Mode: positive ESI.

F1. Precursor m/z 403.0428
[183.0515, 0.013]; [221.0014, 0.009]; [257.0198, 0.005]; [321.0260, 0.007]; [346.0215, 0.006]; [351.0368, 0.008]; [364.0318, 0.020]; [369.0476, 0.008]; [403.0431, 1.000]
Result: Tentative composition C15H17N4NaO2PS2+. Confidence 0.58. Collision energy 15.
Peak assignments: 403.0431 C15H17N4NaO2PS2+ (precursor); 364.0318 C13H16N3NaO2PS2+ loss of C2HN

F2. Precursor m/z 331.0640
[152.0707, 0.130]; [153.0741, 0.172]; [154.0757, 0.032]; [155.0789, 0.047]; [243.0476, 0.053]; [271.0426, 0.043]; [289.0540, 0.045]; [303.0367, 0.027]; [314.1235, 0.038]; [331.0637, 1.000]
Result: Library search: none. No confident formula. Precursor loses C2H2O to 289.0540, C2H4O2 to 271.0426. By mass alone: 152.0707 C8H10NO2+. Collision energy 15.

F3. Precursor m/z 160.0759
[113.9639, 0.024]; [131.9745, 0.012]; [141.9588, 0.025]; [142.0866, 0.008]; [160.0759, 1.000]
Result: Tentative composition C10H10NO+. Collision energy 10.

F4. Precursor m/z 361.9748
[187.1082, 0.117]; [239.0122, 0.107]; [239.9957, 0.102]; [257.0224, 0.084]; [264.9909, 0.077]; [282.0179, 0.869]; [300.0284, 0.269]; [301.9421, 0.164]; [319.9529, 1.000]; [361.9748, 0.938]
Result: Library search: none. No confident formula. Precursor loses SO3 to 282.0179. Collision energy 15.

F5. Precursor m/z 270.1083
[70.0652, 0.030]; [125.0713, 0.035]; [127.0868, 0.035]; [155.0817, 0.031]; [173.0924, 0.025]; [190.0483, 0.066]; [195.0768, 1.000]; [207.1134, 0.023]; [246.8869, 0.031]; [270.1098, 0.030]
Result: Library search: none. Formula candidates: C11H16N3O5+ 0.21. Precursor loses C2H5NO2 to 195.0768. Collision energy 20.

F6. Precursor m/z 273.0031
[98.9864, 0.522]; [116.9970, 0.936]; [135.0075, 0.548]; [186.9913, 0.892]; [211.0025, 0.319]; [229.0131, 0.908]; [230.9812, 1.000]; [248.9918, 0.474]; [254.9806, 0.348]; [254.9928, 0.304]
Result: Probably not a sample metabolite as such: calcium adduct ion, CaC7H9N2O7+. Confidence 0.71. Collision energy 20.

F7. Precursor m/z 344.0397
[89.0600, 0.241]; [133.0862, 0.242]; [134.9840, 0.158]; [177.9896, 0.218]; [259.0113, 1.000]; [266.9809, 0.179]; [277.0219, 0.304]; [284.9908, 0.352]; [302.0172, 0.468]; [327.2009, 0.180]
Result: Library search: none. No confident formula. By mass alone: 133.0862 C6H13O3+, 89.0600 C4H9O2+. Commonly read as 133.0862 (polyethylene glycol unit), 89.0600 (polyethylene glycol unit), though other structures fit. Collision energy 20.

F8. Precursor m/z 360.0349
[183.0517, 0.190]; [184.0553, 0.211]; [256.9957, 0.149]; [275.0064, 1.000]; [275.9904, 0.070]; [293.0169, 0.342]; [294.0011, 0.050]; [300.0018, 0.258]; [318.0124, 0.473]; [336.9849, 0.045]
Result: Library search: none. Formula candidates: C16H15BrN3O2+ 0.26. Collision energy 20.

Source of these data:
Study organism: Homo sapiens
Project: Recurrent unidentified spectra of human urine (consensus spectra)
